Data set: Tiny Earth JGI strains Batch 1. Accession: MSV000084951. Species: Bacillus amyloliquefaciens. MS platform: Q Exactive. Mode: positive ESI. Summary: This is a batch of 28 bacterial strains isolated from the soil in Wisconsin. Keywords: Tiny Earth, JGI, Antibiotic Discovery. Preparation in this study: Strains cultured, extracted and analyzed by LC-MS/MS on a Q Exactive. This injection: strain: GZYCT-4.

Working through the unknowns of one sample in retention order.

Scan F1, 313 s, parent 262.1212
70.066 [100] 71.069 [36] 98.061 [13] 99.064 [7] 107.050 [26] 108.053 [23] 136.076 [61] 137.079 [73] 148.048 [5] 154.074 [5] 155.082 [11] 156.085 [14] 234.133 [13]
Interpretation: Small ions: 155.082 C7H11N2O2+, 136.076 C8H10NO+, 107.050 C7H7O+, 98.061 C5H8NO+. Possible markers: 136.076 (tyrosine immonium). Formula: undetermined. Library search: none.

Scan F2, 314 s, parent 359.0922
98.976 [12] 116.986 [5] 285.059 [8] 299.070 [12] 303.069 [7] 317.082 [100] [C20H13O4+] 327.069 [4] 335.092 [46] 359.092 [33] [C22H15O5+ (precursor)]
Interpretation: Best ion formula, uncertain: C22H15O5+. Estimated probability 0.66.

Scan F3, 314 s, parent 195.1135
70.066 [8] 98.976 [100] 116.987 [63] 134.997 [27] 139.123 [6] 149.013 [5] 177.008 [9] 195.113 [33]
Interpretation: Best ion formula, uncertain: C10H15N2O2+. Some main peaks are unassigned, so the spectrum may be mixed.

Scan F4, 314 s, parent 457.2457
66.962 [7] 70.066 [100] [C4H8N+] 72.082 [33] [C4H10N+] 76.966 [7] 84.082 [8] [C5H10N+] 86.097 [15] [C5H12N+] 116.071 [11] [C5H10NO2+] 160.206 [7] 213.124 [14] [C10H17N2O3+] 248.200 [6] 261.123 [8] [C14H17N2O3+] 343.708 [9] 406.788 [8] 426.366 [9]
Interpretation: Ion C24H33N4O5+, likely [M+H]+ of C24H32N4O5; structure open. Estimated probability 0.76.

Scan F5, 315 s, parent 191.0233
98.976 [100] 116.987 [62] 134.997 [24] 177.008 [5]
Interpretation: Reads as calcium adduct ion (CaC5H11O5+). Estimated probability 0.88.

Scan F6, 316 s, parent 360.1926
70.066 [100] [C4H8N+] 116.071 [19] [C5H10NO2+] 120.081 [12] [C8H10N+] 217.134 [51] [C13H17N2O+] 245.129 [27] [C14H17N2O2+] 263.140 [26] [C14H19N2O3+] 318.085 [8] 360.193 [15] [C19H26N3O4+ (precursor)]
Interpretation: Tentatively Pro-Pro-Phe, O=C(O)C(Cc1ccccc1)NC(=O)C1CCCN1C(=O)C1CCCN1 or a related isomer (C19H25N3O4, [M+H]+). Class: Polypeptides. Estimated probability 0.52.
Possible structures for C19H25N3O4 [M+H]+ (probability): Pro-Pro-Phe, O=C(O)C(Cc1ccccc1)NC(=O)C1CCCN1C(=O)C1CCCN1 0.34; Pro-Phe-Pro, O=C(NC(Cc1ccccc1)C(=O)N1CCCC1C(=O)O)C1CCCN1 0.04; something else 0.62

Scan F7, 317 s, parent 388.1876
70.066 [38] [C4H8N+] 84.081 [12] [C5H10N+] 100.076 [4] [C5H10NO+] 128.071 [66] [C6H10NO2+] 136.076 [6] [C8H10NO+] 148.076 [99] [C9H10NO+] 217.134 [100] [C13H17N2O+] 245.129 [56] [C14H17N2O2+] 273.124 [59] [C15H17N2O3+] 291.135 [26] [C15H19N2O4+] 388.187 [14] [C20H26N3O5+ (precursor)]
Interpretation: Best ion formula, uncertain: C20H26N3O5+. Class: Carboxylic acids and derivatives. Estimated probability 0.79.

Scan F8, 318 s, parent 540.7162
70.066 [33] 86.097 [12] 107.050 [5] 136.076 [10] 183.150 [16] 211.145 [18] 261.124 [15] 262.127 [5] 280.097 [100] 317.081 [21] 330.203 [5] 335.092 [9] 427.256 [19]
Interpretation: Small ions: 136.076 C8H10NO+, 107.050 C7H7O+, 86.097 C5H12N+. Formula: undetermined. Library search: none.

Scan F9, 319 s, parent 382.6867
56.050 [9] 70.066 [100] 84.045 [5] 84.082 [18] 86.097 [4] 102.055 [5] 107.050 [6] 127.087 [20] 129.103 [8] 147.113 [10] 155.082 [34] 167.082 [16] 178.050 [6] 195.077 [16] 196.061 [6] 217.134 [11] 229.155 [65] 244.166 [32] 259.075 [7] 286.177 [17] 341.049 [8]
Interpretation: Small ions: 167.082 C8H11N2O2+, 155.082 C7H11N2O2+, 147.113 C6H15N2O2+, 129.103 C6H13N2O+, 127.087 C6H11N2O+, 107.050 C7H7O+, 102.055 C4H8NO2+, 84.082 C5H10N+, 84.045 C4H6NO+. Possible markers: 84.082 (lysine or pipecolate immonium). Formula: undetermined. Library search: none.

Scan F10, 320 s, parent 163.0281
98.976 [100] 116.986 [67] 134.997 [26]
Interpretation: Likely inorganic or metal-containing ion. Estimated probability 0.80.

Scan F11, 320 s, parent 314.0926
61.012 [30] [C2H5S+] 70.066 [23] [C4H8N+] 75.027 [14] [C3H7S+] 97.029 [12] [C5H5O2+] 103.022 [5] [C4H7OS+] 145.032 [23] [C6H9O2S+] 152.057 [100] [C5H6N5O+ protonated guanine] 163.043 [34] [C6H11O3S+ (piece *C1OC(CSC)C(O)C1O)] 215.139 [5]
Interpretation: [M+H]+ of C11H15N5O4S, probably CSCC1OC(n2cnc3c(=O)[nH]c(N)nc32)C(O)C1O. Class: 5'-deoxyribonucleosides. Estimated probability 0.73.
Possible structures for C11H15N5O4S [M+H]+ (probability): CSCC1OC(n2cnc3c(=O)[nH]c(N)nc32)C(O)C1O 0.73; something else 0.27

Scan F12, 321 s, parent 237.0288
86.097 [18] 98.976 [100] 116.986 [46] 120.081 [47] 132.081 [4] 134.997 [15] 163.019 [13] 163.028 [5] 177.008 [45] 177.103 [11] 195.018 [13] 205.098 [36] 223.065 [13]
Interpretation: Reads as calcium adduct ion (CaC7H12NO4Na+). A better scan would help confirm this. Estimated probability 0.75.

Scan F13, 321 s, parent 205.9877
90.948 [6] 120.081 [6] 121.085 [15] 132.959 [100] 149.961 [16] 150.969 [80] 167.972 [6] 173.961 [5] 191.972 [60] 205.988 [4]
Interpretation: Likely inorganic or metal-containing ion. Estimated probability 0.80.

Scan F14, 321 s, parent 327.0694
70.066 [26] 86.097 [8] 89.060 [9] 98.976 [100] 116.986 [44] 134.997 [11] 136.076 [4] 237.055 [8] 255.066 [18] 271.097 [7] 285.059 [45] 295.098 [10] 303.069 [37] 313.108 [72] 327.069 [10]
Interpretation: Losses from the precursor: C2H2O to 285.059. Small ions: 89.060 C4H9O2+, 86.097 C5H12N+. Formula: undetermined. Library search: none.

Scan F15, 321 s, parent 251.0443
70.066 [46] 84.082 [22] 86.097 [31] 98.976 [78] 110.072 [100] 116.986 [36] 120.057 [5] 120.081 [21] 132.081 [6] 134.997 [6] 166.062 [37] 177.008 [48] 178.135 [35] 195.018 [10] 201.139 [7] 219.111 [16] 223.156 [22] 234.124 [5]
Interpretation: Small ions: 110.072 C5H8N3+, 84.082 C5H10N+. Possible markers: 110.072 (histidine immonium), 84.082 (lysine or pipecolate immonium). Formula: undetermined. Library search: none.

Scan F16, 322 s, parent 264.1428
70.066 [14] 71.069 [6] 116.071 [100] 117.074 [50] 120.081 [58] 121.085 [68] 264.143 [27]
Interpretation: Small ions: 120.081 C8H10N+, 116.071 C5H10NO2+. Possible markers: 120.081 (phenylalanine immonium). Formula: undetermined. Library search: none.
